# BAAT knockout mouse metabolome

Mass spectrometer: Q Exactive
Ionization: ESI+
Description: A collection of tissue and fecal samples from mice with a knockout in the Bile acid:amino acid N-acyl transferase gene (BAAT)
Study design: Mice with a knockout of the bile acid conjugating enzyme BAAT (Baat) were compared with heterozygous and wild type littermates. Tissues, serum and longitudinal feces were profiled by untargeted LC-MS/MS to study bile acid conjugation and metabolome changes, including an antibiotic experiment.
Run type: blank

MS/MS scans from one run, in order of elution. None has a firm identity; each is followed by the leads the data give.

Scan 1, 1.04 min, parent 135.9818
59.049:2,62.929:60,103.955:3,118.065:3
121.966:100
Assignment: Reads as inorganic or metal-containing ion. Confidence 0.80.

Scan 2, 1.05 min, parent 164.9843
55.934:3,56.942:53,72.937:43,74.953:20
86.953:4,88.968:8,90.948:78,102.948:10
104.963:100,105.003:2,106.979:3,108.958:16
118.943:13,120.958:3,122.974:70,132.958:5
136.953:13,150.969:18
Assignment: Reads as inorganic or metal-containing ion. Confidence 0.80.

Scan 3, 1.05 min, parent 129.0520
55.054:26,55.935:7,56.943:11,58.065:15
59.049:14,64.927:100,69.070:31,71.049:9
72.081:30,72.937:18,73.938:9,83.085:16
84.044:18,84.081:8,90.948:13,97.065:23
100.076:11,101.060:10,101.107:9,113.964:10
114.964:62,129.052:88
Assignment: Ion C4H10NaO3+, likely [M+Na]+ of C4H10O3; structure open. Much of the strong signal is not assigned to this ion.

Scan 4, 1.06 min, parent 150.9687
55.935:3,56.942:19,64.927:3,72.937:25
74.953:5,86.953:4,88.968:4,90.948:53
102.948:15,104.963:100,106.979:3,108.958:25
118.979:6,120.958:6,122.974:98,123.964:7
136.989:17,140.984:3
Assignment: Reads as inorganic or metal-containing ion. Confidence 0.80.

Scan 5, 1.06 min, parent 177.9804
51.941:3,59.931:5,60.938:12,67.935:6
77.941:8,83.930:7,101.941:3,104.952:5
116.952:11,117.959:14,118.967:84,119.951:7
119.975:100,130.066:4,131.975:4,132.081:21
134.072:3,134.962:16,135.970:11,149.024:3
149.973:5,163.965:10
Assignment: Reads as inorganic or metal-containing ion. A better scan would help confirm this. Confidence 0.78.

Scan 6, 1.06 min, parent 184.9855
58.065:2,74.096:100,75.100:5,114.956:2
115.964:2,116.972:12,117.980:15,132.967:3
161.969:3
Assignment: Reads as inorganic or metal-containing ion. A better scan would help confirm this. Confidence 0.78.

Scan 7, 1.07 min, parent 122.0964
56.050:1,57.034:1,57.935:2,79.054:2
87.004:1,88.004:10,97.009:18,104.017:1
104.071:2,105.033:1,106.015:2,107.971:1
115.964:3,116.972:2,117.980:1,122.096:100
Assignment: Ion formula probably C8H12N+.

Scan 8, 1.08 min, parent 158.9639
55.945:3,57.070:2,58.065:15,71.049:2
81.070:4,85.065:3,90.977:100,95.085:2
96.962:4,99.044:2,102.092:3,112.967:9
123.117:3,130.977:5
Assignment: Reads as inorganic or metal-containing ion. A better scan would help confirm this. Confidence 0.78.

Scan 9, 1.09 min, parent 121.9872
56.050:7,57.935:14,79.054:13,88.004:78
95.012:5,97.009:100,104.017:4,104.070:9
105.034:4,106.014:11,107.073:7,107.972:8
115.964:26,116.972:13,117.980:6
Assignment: Unassigned.

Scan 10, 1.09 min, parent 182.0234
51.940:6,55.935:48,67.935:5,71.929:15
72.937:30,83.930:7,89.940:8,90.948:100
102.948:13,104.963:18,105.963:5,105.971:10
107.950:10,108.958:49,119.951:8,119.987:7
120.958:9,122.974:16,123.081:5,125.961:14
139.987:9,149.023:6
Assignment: Reads as inorganic or metal-containing ion. Confidence 0.80.

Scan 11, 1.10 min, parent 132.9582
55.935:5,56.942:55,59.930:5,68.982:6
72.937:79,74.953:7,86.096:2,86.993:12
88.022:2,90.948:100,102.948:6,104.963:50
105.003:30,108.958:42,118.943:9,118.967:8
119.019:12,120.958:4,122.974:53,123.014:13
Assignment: Reads as inorganic or metal-containing ion. Confidence 0.80.

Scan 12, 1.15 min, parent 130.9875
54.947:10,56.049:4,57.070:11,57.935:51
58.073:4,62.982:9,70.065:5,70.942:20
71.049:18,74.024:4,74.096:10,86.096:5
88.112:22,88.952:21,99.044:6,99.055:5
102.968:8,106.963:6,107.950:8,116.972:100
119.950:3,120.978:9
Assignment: Reads as inorganic or metal-containing ion. Confidence 0.80.

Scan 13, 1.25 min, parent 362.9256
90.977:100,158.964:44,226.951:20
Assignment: Reads as inorganic or metal-containing ion. Confidence 0.80.

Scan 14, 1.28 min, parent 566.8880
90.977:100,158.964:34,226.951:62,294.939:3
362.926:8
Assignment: Reads as inorganic or metal-containing ion. Confidence 0.80.

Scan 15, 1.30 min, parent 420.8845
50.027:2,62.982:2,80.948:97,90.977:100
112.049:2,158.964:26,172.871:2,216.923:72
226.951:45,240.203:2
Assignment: Reads as inorganic or metal-containing ion. Confidence 0.80.

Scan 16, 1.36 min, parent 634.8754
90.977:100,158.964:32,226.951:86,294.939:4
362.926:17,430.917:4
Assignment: Reads as inorganic or metal-containing ion. Confidence 0.80.

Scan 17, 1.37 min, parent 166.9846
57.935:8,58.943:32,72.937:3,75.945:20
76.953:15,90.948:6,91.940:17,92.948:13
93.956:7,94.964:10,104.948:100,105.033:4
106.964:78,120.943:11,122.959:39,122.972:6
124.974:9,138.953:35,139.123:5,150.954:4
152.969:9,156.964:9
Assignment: Reads as inorganic or metal-containing ion. Confidence 0.80.

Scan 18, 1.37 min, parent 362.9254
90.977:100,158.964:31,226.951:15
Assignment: Reads as inorganic or metal-containing ion. Confidence 0.80.

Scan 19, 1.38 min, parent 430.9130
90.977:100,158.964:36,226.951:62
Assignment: Reads as salt cluster ion (C6H6O12Na7+). Confidence 0.84.

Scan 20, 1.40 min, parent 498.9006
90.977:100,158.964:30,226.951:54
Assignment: Reads as salt cluster ion (C7H3O10F6Na6+). Confidence 0.96.

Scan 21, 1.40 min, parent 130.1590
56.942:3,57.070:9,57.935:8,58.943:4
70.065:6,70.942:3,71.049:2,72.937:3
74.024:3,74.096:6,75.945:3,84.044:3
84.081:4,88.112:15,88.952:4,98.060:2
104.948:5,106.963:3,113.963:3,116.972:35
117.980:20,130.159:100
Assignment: Ion formula C8H20N+; adduct and structure open.

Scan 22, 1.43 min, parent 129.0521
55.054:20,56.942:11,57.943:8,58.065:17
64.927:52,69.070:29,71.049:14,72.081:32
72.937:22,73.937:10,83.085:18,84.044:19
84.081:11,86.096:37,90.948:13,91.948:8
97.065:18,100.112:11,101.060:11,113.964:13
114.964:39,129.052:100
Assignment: Fragments with one fitting formula: 84.044 C4H6NO+. Often a marker: 84.044 (glutamate or glutamine fragment); isomers are possible.
